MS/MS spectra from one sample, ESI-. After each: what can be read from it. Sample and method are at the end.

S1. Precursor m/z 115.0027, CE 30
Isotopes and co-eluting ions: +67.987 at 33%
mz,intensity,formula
71.0140,999,C3H3O2- (loss of CO2)
56.7329,799,
Result: Likely formula C4H4O4 ([M-H]-, ion C4H3O4-). A better scan would help confirm this. RT 300 s.
Ranked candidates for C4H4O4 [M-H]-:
  Fumaric acid, O=C(O)C=CC(=O)O 0.31
  2-methyl-3-oxooxirane-2-carboxylic acid, CC1(C(=O)O)OC1=O 0.03
  3-hydroxy-4-oxobut-2-enoic acid, O=CC(O)=CC(=O)O 0.03
  something else 0.63

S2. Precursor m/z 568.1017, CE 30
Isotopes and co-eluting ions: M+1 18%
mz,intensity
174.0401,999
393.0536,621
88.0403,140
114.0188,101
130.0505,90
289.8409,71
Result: Formula candidates: C16H26NO21-, score 0.12. RT 300 s.

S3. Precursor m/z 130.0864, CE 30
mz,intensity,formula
88.0403,999,C3H6NO2- (loss of C3H6)
58.0295,918,C2H4NO- (loss of C4H8O)
130.0865,893,C6H12NO2- precursor
60.0043,48,
Result: Tentative composition C6H12NO2-. The spectrum may be mixed. RT 301 s.

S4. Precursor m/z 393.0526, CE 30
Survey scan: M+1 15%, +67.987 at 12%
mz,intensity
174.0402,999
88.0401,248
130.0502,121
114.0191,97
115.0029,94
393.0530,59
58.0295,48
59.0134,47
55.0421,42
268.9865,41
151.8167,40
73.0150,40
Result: Formula candidates: C11H13N4O12-, score 0.27. RT 301 s.

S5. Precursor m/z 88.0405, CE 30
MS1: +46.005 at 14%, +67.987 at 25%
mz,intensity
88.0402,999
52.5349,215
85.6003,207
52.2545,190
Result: Composition C3H6NO2-; not identified further. Possibly formed in the source. RT 301 s.

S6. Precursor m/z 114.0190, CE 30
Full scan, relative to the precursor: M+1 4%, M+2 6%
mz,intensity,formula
71.0137,999,C3H3O2- (loss of HNCO)
72.0090,260,C2H2NO2- (loss of C2H2O)
54.3736,138,
74.6153,119,
103.3135,116,
Result: Likely formula C4H5NO3 ([M-H]-, ion C4H4NO3-). RT 302 s.
Ranked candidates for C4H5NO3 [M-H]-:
  4-oxoazetidine-2-carboxylic acid, O=C1CC(C(=O)O)N1 0.45
  1H-pyrrole-2,3,5-triol, Oc1cc(O)c(O)[nH]1 0.12
  something else 0.43

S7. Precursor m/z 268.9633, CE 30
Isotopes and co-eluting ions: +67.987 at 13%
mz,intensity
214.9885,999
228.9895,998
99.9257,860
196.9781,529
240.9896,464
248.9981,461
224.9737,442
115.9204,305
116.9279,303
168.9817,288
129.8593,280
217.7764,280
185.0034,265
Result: Likely inorganic or metal-containing ion. A better scan would help confirm this. RT 303 s.

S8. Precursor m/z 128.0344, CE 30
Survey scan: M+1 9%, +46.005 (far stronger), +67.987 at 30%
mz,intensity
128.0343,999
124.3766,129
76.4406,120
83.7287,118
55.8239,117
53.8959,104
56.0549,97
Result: Composition C5H6NO3-; not identified further. A better scan would help confirm this. RT 303 s.

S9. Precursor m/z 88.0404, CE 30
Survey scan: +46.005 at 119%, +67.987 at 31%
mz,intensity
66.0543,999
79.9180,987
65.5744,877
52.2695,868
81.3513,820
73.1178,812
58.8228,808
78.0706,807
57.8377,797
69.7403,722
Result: Composition C3H6NO2-; not identified further. Some main peaks are unassigned, so the spectrum may be mixed. RT 305 s.

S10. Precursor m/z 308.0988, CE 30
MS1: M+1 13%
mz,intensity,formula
128.0347,999,C5H6NO3-
210.9984,97,
239.4682,57,
88.1409,54,
122.3912,53,
224.0046,51,C5H6NO9- (loss of C6H12)
250.5501,50,
97.7489,42,
Result: Tentative composition C11H18NO9-. RT 306 s.
Ranked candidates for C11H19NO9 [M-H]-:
  NC(CCC(=O)OC1OC(CO)C(O)C(O)C1O)C(=O)O 0.36
  something else 0.64

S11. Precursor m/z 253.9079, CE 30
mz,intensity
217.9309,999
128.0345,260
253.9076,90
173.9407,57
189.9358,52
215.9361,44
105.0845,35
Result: Likely inorganic or metal-containing ion. RT 307 s.

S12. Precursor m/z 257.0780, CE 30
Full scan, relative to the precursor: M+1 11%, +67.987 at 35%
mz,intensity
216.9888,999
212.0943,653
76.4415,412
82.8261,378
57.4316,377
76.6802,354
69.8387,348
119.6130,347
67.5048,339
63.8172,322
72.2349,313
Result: Composition C10H13N2O6-; not identified further. This ion alone may not settle the call. Some main peaks are unassigned, so the spectrum may be mixed. RT 307 s.

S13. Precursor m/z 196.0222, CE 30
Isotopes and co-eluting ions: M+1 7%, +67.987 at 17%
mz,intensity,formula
128.0345,999,C5H6NO3- (loss of CHNaO2)
Result: Tentative composition C6H7NNaO5-. This ion alone may not settle the call. RT 308 s.

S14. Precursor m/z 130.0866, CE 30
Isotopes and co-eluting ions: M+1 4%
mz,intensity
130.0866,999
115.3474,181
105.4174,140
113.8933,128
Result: Tentative composition C6H12NO2-. A better scan would help confirm this. RT 310 s.

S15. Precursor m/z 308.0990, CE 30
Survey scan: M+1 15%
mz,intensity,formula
128.0347,999,C5H6NO3-
305.8420,64,
94.0371,50,
83.8908,47,
Result: Tentative composition C11H18NO9-. RT 311 s.
Ranked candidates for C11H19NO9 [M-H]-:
  NC(CCC(=O)OC1OC(CO)C(O)C(O)C1O)C(=O)O 0.36
  something else 0.64

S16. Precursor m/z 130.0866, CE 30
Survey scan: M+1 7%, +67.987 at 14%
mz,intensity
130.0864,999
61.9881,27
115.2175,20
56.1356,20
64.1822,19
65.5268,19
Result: Tentative composition C6H12NO2-. A better scan would help confirm this. RT 314 s.

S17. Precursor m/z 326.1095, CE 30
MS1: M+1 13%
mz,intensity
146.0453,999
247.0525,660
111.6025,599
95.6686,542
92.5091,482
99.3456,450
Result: Tentative composition C11H20NO10-. This ion alone may not settle the call. Some main peaks are unassigned, so the spectrum may be mixed. RT 315 s.

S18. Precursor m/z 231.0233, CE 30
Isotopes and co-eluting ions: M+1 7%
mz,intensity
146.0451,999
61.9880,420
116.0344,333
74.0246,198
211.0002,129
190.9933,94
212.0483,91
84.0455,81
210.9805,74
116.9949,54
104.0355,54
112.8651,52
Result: No annotation. RT 315 s.

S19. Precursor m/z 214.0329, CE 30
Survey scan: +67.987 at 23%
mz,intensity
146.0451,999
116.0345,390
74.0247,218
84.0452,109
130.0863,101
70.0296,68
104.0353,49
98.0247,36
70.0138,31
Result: Unassigned. RT 315 s.

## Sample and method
MS platform: Thermo Q Exactive HF hybrid Orbitrap
Study design: HEK293T cells transfected with GFP or SCCPDH-Myc were treated with DMSO or the CF corrector VX-445 to probe the off-target SCCPDH. Untargeted metabolomics tests whether SCCPDH overexpression alters amino acid metabolism and whether VX-445 gives opposite changes.
Run type: pooled QC
Run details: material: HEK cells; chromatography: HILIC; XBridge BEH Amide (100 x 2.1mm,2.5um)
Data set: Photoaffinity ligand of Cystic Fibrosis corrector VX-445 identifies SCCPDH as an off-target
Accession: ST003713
